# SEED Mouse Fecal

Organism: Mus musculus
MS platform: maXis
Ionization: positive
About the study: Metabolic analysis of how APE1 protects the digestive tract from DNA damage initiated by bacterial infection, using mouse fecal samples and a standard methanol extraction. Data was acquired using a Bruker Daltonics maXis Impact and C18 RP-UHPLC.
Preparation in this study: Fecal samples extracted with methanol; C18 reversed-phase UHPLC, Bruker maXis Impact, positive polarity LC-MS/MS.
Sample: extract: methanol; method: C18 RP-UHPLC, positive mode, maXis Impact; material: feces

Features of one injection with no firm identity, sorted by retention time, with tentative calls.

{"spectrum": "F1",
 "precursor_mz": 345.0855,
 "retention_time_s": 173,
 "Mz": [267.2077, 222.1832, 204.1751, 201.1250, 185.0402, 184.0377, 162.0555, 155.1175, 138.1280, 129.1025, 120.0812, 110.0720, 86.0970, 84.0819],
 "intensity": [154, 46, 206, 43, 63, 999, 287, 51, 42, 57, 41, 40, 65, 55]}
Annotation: Best ion formula, uncertain: C18H14N2NaO4+. Another ion of the same compound would help confirm this.
Annotated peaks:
- 184.0377: C9H7NNaO2+
- 162.0555: C9H8NO2+
- 120.0812: C8H10N+

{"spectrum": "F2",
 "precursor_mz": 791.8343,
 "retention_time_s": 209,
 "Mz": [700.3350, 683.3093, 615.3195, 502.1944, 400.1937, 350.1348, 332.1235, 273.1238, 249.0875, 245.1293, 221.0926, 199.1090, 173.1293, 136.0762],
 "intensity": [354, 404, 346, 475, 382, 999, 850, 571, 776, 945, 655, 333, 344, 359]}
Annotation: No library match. No confident formula.

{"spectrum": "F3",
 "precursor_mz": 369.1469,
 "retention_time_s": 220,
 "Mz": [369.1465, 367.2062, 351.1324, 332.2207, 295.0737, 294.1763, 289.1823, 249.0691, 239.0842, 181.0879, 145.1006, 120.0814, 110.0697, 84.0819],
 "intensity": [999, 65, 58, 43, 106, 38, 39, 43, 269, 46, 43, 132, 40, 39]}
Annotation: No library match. No confident formula. Neutral losses: HPO3 to 289.1823. By mass alone: 120.0814 C8H10N+, 84.0819 C5H10N+. Commonly read as 120.0814 (phenylalanine immonium), though other structures fit.

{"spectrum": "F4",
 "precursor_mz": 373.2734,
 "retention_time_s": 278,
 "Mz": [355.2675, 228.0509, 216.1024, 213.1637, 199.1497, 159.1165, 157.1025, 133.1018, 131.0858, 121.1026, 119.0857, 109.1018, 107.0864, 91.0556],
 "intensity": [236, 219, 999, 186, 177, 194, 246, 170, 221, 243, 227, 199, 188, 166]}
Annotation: Composition C24H37O3+; not identified further.
Annotated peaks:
- 355.2675: C24H35O2+
- 213.1637: C16H21+
- 199.1497: C15H19+
- 157.1025: C12H13+
- 133.1018: C10H13+
- 131.0858: C10H11+
- 121.1026: C9H13+
- 119.0857: C9H11+
- 109.1018: C8H13+
- 107.0864: C8H11+
- 91.0556: C7H7+
Ranked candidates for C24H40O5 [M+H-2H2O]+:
- cholic acid, CC(CCC(=O)O)C1CCC2C3C(O)CC4CC(O)CCC4(C)C3CC(O)C12C (0.14)
- not listed (0.86)

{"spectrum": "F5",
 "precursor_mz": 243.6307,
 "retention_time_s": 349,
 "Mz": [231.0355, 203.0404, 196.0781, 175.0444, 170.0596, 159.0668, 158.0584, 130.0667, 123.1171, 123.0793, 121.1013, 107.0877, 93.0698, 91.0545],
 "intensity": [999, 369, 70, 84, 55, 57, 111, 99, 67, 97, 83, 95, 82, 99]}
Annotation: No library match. No confident formula.
